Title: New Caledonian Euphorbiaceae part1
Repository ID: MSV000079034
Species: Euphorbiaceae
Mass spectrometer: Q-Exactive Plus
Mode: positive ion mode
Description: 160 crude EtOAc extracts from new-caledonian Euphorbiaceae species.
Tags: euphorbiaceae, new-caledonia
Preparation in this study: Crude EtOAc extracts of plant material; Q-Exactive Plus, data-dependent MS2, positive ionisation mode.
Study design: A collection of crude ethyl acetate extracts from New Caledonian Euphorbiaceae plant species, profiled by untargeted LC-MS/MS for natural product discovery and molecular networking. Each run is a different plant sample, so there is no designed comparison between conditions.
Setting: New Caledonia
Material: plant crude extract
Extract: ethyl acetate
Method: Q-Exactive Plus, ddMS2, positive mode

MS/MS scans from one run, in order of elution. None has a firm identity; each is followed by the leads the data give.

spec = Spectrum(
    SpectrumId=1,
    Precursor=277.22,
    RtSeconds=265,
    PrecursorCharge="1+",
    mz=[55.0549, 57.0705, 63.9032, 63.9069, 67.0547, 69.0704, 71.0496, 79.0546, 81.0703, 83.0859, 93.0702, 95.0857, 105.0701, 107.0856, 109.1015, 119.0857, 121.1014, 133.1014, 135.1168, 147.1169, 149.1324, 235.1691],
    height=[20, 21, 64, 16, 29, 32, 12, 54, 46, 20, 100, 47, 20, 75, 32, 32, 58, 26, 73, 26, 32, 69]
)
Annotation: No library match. No confident formula. Low-mass fragments fit 71.0496 C4H7O+, 69.0704 C5H9+, 67.0547 C5H7+.

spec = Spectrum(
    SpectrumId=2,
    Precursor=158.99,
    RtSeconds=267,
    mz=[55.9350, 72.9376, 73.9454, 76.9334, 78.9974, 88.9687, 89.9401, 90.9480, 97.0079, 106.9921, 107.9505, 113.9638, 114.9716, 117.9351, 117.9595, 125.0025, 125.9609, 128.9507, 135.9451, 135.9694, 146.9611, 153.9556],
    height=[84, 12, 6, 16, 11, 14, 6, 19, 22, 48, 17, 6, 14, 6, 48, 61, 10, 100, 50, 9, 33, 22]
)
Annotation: Likely inorganic or metal-containing ion.

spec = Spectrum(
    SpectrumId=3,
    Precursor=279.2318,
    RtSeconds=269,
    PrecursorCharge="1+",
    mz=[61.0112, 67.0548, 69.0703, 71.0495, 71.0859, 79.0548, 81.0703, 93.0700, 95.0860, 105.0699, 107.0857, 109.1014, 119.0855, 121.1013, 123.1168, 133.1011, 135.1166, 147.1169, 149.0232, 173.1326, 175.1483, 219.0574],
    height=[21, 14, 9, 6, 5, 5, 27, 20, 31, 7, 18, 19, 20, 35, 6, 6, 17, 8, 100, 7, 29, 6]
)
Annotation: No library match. No confident formula. Low-mass fragments fit 119.0855 C9H11+, 109.1014 C8H13+, 107.0857 C8H11+, 95.0860 C7H11+, 93.0700 C7H9+, 81.0703 C6H9+, 69.0703 C5H9+, 67.0548 C5H7+.

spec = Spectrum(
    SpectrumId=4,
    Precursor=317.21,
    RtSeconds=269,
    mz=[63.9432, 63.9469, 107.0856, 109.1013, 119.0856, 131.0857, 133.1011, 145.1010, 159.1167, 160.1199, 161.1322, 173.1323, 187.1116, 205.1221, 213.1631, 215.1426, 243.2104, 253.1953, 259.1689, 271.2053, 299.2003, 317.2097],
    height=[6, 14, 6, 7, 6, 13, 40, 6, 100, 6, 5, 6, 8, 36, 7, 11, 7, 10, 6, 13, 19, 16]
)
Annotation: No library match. No confident formula. Low-mass fragments fit 173.1323 C13H17+, 161.1322 C12H17+, 159.1167 C12H15+, 145.1010 C11H13+, 131.0857 C10H11+, 119.0856 C9H11+, 109.1013 C8H13+, 107.0856 C8H11+.

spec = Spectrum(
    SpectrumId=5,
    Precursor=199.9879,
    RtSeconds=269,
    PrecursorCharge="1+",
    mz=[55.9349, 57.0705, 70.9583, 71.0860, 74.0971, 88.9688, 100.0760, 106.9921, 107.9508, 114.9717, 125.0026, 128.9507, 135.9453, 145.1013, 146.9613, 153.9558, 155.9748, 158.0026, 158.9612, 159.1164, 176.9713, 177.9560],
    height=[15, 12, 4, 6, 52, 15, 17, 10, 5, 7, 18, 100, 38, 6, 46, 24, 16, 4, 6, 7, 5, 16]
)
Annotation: Probably not a sample metabolite as such: iron adduct ion, FeC5H8N2O3+.

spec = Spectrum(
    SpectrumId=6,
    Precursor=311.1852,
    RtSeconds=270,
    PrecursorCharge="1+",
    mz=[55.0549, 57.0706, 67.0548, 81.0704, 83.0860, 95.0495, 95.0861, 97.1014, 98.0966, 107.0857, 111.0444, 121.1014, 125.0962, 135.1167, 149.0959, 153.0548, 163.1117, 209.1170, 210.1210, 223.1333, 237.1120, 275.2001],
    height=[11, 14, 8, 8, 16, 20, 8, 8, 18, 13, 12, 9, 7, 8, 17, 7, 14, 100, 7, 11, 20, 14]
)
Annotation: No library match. No confident formula. Low-mass fragments fit 163.1117 C11H15O+, 149.0959 C10H13O+, 111.0444 C6H7O2+, 107.0857 C8H11+, 98.0966 C6H12N+, 95.0495 C6H7O+, 83.0860 C6H11+, 81.0704 C6H9+.

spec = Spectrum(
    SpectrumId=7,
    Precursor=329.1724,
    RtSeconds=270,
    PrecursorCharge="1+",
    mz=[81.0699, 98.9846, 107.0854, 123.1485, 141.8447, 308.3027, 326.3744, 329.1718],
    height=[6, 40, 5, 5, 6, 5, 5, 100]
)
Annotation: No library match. No confident formula. Low-mass fragments fit 107.0854 C8H11+, 81.0699 C6H9+.

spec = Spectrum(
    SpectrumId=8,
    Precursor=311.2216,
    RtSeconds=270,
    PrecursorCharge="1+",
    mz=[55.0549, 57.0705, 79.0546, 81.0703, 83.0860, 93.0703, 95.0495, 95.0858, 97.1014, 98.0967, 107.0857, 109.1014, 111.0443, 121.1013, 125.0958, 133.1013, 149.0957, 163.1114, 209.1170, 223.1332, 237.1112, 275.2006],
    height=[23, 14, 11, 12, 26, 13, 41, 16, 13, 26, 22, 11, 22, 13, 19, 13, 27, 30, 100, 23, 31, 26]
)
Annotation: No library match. No confident formula. Low-mass fragments fit 125.0958 C8H13O+, 111.0443 C6H7O2+, 107.0857 C8H11+, 98.0967 C6H12N+, 97.1014 C7H13+, 95.0858 C7H11+, 95.0495 C6H7O+, 83.0860 C6H11+.

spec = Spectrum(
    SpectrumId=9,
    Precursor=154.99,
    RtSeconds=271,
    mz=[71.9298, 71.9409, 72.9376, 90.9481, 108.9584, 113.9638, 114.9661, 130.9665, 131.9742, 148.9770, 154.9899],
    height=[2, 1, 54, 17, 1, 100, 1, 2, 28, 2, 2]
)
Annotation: Likely inorganic or metal-containing ion.

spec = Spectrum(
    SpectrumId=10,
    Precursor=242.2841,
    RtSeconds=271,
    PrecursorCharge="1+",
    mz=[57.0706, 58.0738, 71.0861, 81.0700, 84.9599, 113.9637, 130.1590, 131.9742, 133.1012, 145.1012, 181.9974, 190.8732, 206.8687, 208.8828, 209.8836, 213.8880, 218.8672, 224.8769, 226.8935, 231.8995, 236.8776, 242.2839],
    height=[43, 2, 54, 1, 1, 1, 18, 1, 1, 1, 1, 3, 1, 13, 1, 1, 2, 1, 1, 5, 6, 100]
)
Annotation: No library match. No confident formula. Low-mass fragments fit 130.1590 C8H20N+, 71.0861 C5H11+.

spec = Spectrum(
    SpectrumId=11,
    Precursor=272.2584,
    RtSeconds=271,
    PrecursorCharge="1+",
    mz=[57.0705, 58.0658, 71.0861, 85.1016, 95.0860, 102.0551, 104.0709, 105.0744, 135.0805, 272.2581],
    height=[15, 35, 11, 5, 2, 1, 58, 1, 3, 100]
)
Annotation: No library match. No confident formula. Low-mass fragments fit 104.0709 C4H10NO2+, 85.1016 C6H13+, 71.0861 C5H11+.

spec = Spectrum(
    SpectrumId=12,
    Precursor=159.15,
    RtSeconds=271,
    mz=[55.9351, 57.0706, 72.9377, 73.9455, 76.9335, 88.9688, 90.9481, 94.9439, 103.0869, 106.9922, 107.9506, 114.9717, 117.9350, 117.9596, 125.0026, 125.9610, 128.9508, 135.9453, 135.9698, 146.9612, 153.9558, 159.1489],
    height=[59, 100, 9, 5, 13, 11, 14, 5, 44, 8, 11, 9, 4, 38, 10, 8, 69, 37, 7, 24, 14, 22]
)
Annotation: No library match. No confident formula. Low-mass fragments fit 103.0869 C4H11N2O+.

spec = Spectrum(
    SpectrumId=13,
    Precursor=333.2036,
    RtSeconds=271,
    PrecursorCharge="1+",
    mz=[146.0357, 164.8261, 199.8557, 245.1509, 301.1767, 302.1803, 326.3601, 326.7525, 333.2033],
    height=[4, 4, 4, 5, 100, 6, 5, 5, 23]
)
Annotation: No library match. No confident formula.

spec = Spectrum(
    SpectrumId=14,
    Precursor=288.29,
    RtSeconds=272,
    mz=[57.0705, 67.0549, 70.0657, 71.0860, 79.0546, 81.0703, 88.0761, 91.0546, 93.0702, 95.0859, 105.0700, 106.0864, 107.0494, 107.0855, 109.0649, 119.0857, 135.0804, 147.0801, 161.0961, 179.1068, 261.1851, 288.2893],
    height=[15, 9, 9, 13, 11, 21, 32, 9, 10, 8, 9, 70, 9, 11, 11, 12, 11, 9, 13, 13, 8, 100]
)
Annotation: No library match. No confident formula. Low-mass fragments fit 106.0864 C4H12NO2+, 88.0761 C4H10NO+, 81.0703 C6H9+, 79.0546 C6H7+, 71.0860 C5H11+, 70.0657 C4H8N+.

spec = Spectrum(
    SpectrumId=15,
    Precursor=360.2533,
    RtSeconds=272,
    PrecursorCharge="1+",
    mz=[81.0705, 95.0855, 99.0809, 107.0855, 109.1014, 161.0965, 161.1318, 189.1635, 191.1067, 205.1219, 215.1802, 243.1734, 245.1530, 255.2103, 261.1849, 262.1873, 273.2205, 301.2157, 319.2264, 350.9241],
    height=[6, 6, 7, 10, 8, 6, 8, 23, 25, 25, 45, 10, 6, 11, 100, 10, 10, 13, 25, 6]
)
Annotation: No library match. No confident formula. Low-mass fragments fit 109.1014 C8H13+, 107.0855 C8H11+, 99.0809 C6H11O+, 95.0855 C7H11+.

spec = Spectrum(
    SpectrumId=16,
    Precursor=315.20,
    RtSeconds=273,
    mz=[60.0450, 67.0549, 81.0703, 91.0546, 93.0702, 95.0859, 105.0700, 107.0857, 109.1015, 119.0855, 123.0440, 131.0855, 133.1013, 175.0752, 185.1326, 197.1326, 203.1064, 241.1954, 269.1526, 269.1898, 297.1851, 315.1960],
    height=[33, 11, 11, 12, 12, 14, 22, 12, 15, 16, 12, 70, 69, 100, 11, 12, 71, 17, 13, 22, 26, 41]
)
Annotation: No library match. No confident formula. Low-mass fragments fit 109.1015 C8H13+, 107.0857 C8H11+, 105.0700 C8H9+, 95.0859 C7H11+, 93.0702 C7H9+, 91.0546 C7H7+, 81.0703 C6H9+.

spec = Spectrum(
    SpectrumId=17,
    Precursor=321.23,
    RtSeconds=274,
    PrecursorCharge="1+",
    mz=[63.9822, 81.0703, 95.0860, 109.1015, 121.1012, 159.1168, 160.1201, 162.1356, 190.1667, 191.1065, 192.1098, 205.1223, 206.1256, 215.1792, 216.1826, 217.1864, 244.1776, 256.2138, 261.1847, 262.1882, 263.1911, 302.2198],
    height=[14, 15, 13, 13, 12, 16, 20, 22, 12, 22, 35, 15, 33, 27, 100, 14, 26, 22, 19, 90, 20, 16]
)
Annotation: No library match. No confident formula. Low-mass fragments fit 159.1168 C12H15+, 109.1015 C8H13+, 95.0860 C7H11+, 81.0703 C6H9+.

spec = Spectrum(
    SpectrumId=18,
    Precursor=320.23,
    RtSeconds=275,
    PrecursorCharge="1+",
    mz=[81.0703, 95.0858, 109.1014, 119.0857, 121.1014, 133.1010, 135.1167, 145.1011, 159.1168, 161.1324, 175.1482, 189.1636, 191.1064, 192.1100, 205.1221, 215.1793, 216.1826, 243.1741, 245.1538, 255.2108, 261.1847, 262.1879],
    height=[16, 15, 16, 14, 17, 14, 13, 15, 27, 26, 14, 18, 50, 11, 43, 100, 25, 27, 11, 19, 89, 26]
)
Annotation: Tentative composition C20H31O3+. What was isolated is the M+1 isotope of that ion.

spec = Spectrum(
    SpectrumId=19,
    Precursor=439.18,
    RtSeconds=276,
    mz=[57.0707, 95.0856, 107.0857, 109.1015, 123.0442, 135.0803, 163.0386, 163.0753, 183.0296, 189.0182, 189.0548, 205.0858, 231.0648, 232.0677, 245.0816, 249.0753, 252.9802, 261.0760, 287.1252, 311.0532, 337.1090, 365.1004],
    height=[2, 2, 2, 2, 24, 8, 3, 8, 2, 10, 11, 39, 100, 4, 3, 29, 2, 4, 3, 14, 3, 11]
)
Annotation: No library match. No confident formula. Low-mass fragments fit 135.0803 C9H11O+, 123.0442 C7H7O2+.

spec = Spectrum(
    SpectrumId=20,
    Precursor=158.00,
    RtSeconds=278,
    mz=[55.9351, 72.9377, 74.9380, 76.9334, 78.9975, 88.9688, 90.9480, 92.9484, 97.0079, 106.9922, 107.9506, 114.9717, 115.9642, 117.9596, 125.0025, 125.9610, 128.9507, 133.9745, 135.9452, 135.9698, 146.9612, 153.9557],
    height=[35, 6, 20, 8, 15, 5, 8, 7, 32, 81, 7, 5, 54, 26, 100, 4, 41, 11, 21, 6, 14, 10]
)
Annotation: Likely inorganic or metal-containing ion.

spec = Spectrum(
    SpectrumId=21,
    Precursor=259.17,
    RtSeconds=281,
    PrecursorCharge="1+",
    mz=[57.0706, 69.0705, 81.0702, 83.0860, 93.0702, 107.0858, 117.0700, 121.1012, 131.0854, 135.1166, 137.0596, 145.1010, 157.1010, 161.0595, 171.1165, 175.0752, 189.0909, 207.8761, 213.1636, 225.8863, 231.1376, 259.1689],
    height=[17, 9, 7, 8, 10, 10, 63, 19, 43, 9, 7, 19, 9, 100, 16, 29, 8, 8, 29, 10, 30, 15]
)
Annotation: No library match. No confident formula. Low-mass fragments fit 171.1165 C13H15+, 157.1010 C12H13+, 145.1010 C11H13+, 131.0854 C10H11+, 117.0700 C9H9+, 107.0858 C8H11+, 93.0702 C7H9+, 69.0705 C5H9+.

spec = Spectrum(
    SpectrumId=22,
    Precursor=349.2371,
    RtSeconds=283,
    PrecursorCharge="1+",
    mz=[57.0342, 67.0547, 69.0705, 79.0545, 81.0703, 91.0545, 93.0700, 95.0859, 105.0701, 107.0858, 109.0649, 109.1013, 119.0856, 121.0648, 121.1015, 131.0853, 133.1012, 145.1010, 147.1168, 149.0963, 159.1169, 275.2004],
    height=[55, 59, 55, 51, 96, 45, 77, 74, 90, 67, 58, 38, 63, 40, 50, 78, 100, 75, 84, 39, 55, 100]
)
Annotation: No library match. No confident formula. Low-mass fragments fit 147.1168 C11H15+, 145.1010 C11H13+, 131.0853 C10H11+, 107.0858 C8H11+, 105.0701 C8H9+, 95.0859 C7H11+, 93.0700 C7H9+, 81.0703 C6H9+.
